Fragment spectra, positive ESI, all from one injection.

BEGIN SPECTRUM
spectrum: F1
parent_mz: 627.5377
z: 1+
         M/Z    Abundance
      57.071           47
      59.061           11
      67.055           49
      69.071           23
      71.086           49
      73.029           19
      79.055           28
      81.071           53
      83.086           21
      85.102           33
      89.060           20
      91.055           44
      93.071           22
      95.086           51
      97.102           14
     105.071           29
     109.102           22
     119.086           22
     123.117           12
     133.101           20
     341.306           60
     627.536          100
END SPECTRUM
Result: Ion formula probably C41H71O4+. Eluted at 12.1 min.

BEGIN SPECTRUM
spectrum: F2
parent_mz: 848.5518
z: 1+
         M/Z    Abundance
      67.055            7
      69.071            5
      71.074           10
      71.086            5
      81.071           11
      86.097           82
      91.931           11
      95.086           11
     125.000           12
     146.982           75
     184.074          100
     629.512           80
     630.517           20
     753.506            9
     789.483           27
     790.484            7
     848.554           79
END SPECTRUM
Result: Precursor loses C3H9N to 789.483. Low-mass fragments fit 95.086 C7H11+, 86.097 C5H12N+, 81.071 C6H9+, 71.086 C5H11+, 67.055 C5H7+. Eluted at 12.1 min.

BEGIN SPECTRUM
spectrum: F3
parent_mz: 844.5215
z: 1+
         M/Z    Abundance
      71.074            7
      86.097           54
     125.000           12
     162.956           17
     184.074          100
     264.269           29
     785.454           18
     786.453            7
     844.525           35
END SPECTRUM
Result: Precursor loses C3H9N to 785.454. Low-mass fragments fit 86.097 C5H12N+. Eluted at 12.1 min.

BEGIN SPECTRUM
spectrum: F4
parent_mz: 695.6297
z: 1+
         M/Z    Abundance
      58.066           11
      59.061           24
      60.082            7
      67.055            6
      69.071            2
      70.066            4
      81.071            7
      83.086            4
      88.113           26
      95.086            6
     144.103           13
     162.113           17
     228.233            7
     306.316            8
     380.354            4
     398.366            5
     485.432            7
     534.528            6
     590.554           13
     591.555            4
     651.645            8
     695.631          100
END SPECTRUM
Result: Precursor loses CO2 to 651.645. Ion formula probably C42H83N2O5+. Eluted at 12.1 min.

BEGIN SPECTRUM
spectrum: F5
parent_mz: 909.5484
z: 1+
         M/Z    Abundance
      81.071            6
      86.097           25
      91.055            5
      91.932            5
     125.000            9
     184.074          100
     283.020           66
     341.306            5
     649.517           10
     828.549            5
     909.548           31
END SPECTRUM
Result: Low-mass fragments fit 86.097 C5H12N+, 81.071 C6H9+. Eluted at 12.1 min.

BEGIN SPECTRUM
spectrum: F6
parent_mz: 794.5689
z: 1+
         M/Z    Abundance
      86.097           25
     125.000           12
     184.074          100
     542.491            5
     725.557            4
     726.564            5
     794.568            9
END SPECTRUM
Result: Ion formula probably C45H81NO8P+. Eluted at 12.2 min.

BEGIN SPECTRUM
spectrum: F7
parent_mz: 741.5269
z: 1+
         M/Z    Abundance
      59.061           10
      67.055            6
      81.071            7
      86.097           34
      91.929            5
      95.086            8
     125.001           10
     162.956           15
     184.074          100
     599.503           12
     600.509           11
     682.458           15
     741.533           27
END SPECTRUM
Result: Precursor loses C3H9N to 682.458, C2H8NO4P to 600.509. Low-mass fragments fit 95.086 C7H11+, 86.097 C5H12N+, 81.071 C6H9+, 67.055 C5H7+, 59.061 C2H7N2+. Eluted at 12.2 min.

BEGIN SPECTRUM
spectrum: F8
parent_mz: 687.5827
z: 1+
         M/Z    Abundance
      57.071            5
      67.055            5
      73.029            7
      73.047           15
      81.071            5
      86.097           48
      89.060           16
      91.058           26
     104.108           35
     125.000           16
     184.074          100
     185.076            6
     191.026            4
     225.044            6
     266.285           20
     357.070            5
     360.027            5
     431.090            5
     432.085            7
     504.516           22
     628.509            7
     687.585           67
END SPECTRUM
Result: Ion formula probably C39H80N2O5P+. This scan alone may not settle the call. Eluted at 12.2 min.

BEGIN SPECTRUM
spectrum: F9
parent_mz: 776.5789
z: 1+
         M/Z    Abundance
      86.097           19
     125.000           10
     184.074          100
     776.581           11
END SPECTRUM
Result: Ion C42H83NO9P+, likely [M+H]+ of C42H82NO9P; structure open. Class: Glycerophospholipids. Eluted at 12.2 min.

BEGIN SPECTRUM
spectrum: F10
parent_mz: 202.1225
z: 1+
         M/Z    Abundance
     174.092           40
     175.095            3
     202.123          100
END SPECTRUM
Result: Precursor loses C2H4 to 174.092. Tentatively 6-ethoxy-2,4-dimethylquinoline, CCOc1ccc2nc(C)cc(C)c2c1 (C13H15NO, [M+H]+). Eluted at 12.2 min.
Chance of each structure for C13H15NO [M+H]+: 6-ethoxy-2,4-dimethylquinoline, CCOc1ccc2nc(C)cc(C)c2c1, p=67% | something else, p=33%

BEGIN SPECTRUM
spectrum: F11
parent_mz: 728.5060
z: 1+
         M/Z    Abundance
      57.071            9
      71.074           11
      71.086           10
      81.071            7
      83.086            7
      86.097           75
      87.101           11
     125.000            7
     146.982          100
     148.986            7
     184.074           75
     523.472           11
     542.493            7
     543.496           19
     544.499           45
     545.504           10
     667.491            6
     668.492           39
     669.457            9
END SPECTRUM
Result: Precursor loses C2H4O2 to 668.492. Low-mass fragments fit 86.097 C5H12N+, 83.086 C6H11+, 81.071 C6H9+, 71.086 C5H11+, 57.071 C4H9+. Eluted at 12.2 min.

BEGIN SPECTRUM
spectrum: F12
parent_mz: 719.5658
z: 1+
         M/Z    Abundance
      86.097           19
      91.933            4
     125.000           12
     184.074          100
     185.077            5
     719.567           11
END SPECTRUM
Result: Ion C39H80N2O7P+, likely [M+H]+ of C39H79N2O7P; structure open. Eluted at 12.2 min.

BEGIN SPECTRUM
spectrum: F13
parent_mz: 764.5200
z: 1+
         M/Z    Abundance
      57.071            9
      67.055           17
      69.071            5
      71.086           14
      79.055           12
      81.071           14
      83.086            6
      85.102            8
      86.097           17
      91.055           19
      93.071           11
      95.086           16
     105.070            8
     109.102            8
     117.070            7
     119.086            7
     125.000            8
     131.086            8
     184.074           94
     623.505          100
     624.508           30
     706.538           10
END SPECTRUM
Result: Precursor loses C2H8NO4P to 623.505. The ion is C43H75NO8P+. Class: Glycerophospholipids. Eluted at 12.3 min.

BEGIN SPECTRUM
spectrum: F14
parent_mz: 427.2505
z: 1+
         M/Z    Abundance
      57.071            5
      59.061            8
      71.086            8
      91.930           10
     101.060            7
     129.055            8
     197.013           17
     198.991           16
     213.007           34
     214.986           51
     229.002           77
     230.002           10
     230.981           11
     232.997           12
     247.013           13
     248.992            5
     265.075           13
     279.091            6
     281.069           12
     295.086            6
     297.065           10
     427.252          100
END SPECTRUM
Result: Low-mass fragments fit 71.086 C5H11+, 59.061 C2H7N2+, 57.071 C4H9+. Eluted at 12.3 min.

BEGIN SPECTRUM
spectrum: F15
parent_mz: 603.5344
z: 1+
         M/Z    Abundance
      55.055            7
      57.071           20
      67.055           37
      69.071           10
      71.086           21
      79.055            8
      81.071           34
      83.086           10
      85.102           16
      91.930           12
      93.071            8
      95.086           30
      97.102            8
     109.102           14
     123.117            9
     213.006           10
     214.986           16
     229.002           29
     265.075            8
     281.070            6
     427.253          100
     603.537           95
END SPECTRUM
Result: Low-mass fragments fit 95.086 C7H11+, 81.071 C6H9+, 71.086 C5H11+, 67.055 C5H7+, 57.071 C4H9+. Eluted at 12.3 min.

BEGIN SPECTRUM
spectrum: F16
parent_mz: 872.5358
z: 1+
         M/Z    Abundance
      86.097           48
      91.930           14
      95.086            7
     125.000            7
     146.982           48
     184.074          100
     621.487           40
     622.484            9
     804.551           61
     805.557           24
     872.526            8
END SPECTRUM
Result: Low-mass fragments fit 95.086 C7H11+, 86.097 C5H12N+. Eluted at 12.3 min.

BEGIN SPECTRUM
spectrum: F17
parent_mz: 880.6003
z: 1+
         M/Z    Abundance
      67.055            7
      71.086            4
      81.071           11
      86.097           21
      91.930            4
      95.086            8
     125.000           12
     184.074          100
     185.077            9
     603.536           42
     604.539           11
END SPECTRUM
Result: Tentatively PC(DiMe(11,5)/MonoMe(9,5)), CCCCCc1cc(C)c(CCCCCCCCC(=O)OC(COC(=O)CCCCCCCCCCc2oc(CCCCC)c(C)c2C)COP(=O)(O)OCC[N+](C)(C)C)o1 or a related isomer (C49H87NO10P, [M]+). Eluted at 12.3 min.

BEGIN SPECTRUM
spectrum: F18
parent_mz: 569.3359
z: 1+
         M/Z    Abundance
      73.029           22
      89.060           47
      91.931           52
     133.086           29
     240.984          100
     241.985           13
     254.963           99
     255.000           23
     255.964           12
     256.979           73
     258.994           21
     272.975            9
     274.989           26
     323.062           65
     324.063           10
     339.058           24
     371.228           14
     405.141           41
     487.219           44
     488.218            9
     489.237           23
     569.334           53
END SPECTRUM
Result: Low-mass fragments fit 89.060 C4H9O2+, 73.029 C3H5O2+. Commonly read as 89.060 (polyethylene glycol unit), though other structures fit. Eluted at 12.3 min.

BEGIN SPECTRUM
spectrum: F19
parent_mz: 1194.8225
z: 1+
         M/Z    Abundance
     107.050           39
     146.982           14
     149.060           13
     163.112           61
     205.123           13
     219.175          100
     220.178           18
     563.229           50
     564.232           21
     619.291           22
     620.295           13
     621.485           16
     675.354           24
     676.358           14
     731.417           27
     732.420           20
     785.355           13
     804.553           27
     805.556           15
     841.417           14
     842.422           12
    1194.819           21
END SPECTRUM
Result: Ion formula probably C73H112NO12+. This ion alone may not settle the call. Eluted at 12.3 min.

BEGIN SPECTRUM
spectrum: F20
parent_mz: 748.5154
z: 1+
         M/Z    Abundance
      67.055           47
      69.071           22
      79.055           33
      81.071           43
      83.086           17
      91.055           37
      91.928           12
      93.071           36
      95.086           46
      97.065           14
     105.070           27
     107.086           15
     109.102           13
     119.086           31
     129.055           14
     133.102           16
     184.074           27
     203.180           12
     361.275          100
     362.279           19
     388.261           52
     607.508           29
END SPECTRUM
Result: Low-mass fragments fit 95.086 C7H11+, 93.071 C7H9+, 91.055 C7H7+, 81.071 C6H9+, 67.055 C5H7+. Commonly read as 91.055 (benzyl or tropylium), though other structures fit. Tentative formulas, best first: C39H75NO10P+ (score 0.29, explains 100%). Eluted at 12.4 min.

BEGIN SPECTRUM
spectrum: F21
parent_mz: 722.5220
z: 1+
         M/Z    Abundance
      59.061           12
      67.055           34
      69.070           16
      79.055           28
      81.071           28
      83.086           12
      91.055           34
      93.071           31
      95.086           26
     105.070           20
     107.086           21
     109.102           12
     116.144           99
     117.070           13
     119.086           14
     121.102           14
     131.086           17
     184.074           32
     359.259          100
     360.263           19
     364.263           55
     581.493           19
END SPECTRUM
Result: Low-mass fragments fit 116.144 C7H18N+, 93.071 C7H9+, 91.055 C7H7+, 79.055 C6H7+, 67.055 C5H7+. Commonly read as 91.055 (benzyl or tropylium), though other structures fit. Eluted at 12.4 min.

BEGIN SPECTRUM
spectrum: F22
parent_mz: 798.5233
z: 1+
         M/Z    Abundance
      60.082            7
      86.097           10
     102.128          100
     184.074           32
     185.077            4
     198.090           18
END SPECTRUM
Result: Ion formula probably C41H78NNaO10P+. This ion alone may not settle the call. Eluted at 12.4 min.

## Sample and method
Sample origin: Homo sapiens
Mass spectrometer: Q-Exactive
Study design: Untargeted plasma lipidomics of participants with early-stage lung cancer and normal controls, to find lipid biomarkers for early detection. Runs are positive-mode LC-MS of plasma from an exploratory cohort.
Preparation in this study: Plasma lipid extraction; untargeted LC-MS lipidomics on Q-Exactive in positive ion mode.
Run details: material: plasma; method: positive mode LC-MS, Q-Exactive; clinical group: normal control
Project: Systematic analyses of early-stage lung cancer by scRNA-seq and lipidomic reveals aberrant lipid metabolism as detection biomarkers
